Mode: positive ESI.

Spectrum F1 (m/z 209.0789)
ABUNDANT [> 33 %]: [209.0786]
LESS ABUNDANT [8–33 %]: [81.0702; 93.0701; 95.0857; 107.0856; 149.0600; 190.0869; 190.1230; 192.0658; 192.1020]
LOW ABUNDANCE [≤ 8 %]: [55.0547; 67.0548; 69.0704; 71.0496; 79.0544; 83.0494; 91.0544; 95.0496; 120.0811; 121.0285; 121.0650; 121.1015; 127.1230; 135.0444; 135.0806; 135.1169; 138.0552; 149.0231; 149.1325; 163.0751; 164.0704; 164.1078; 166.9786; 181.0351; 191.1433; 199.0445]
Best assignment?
Fragments with one fitting formula: 107.0856 C8H11+, 95.0857 C7H11+, 93.0701 C7H9+, 81.0702 C6H9+, 79.0544 C6H7+, 71.0496 C4H7O+, 69.0704 C5H9+, 67.0548 C5H7+, 55.0547 C4H7+. No formula scored well. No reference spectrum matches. Retention time: 692 s.

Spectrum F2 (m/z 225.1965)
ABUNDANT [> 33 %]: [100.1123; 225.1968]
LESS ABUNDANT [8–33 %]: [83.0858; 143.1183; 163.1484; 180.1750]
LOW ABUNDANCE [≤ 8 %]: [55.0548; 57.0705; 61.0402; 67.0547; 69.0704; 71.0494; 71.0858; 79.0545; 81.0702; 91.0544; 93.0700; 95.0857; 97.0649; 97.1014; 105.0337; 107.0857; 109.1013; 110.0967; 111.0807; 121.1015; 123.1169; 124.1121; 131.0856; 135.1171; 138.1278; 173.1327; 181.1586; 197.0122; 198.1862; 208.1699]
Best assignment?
[M+H]+ of C13H24N2O; a weak lead is Dicyclohexylurea, O=C(NC1CCCCC1)NC1CCCCC1 or something close to it. Estimated probability 0.69. Retention time: 695 s.
Candidates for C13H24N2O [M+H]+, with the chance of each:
- Dicyclohexylurea, O=C(NC1CCCCC1)NC1CCCCC1, p=0.37
- none of these, p=0.63
Annotated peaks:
- m/z 225.1968 C13H25N2O+ precursor
- m/z 181.1586 C12H21O+ loss of CH4N2
- m/z 180.1750 C12H22N+ loss of CH3NO
- m/z 163.1484 C12H19+ loss of CH6N2O
- m/z 143.1183 C7H15N2O+ loss of C6H10
- m/z 124.1121 C8H14N+
- m/z 123.1169 C9H15+
- m/z 121.1015 C9H13+
- m/z 111.0807 C7H11O+
- m/z 109.1013 C8H13+
- m/z 107.0857 C8H11+
- m/z 100.1123 C6H14N+
- m/z 97.1014 C7H13+
- m/z 97.0649 C6H9O+
- m/z 95.0857 C7H11+
- m/z 93.0700 C7H9+
- m/z 83.0858 C6H11+
- m/z 81.0702 C6H9+
- m/z 71.0858 C5H11+
- m/z 69.0704 C5H9+
- m/z 67.0547 C5H7+
- m/z 57.0705 C4H9+
- m/z 55.0548 C4H7+

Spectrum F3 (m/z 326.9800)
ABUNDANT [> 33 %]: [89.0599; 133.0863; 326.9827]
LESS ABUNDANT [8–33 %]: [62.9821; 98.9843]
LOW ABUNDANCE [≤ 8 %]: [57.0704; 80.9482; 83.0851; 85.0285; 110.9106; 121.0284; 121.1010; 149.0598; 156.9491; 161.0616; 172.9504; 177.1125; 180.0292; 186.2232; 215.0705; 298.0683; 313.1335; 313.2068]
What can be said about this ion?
Fragments with one fitting formula: 89.0599 C4H9O2+, 57.0704 C4H9+. No formula scored well. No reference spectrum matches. Retention time: 694 s.

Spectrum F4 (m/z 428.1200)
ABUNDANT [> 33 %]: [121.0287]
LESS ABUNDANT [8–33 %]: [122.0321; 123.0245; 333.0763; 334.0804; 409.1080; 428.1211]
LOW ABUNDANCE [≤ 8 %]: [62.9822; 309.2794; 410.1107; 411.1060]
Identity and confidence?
Tentative formulas, best first: C17H23N3O8P+, score 0.11. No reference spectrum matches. Retention time: 694 s.

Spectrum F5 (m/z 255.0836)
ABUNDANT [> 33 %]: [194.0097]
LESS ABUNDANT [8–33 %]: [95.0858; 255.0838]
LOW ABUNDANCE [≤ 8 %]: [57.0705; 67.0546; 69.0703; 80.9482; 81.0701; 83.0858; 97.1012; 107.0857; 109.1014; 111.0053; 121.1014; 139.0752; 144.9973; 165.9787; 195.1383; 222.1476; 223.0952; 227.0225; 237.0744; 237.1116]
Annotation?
Fragments with one fitting formula: 95.0858 C7H11+, 81.0701 C6H9+. No formula scored well. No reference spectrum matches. Retention time: 692 s.

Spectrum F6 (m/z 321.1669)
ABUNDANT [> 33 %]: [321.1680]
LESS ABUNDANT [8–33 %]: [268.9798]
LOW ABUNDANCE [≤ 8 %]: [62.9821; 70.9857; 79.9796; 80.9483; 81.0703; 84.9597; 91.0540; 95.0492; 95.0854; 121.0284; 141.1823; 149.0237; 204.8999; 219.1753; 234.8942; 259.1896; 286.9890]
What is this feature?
Tentative composition C13H25N2O7+. The call may need more than this one scan. Retention time: 693 s.

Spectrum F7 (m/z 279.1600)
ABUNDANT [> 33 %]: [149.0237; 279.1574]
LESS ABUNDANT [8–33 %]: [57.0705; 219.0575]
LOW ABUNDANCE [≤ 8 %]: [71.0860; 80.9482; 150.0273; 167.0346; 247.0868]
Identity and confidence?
[M+H]+ of C16H22O4; a weak lead is MEHP, CCCCC(CC)COC(=O)c1ccccc1C(=O)O or something close to it. Estimated probability 0.64. Retention time: 692 s.
Candidates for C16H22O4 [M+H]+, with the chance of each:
- MEHP, CCCCC(CC)COC(=O)c1ccccc1C(=O)O, p=0.32
- Octyl hydrogen phthalate, CCCCCCCCOC(=O)c1ccccc1C(=O)O, p=0.04
- none of these, p=0.64
Annotated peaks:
- m/z 279.1574 C16H23O4+ precursor
- m/z 149.0237 C8H5O3+
- m/z 57.0705 C4H9+

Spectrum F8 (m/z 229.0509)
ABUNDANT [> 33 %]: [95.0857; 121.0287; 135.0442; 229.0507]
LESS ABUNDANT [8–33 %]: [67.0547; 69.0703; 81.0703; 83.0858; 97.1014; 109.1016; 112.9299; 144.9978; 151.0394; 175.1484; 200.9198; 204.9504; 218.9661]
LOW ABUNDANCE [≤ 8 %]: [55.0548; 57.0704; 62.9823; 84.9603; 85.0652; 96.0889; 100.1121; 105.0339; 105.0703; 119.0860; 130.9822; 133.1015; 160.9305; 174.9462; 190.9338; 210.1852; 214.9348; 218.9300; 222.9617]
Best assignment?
No formula scored well. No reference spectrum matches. Retention time: 690 s.

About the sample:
MS platform: Q Exactive
Run type: blank
Method: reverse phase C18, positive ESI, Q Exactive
Data set: ABX 3D Mouse Plates 1-16
Accession: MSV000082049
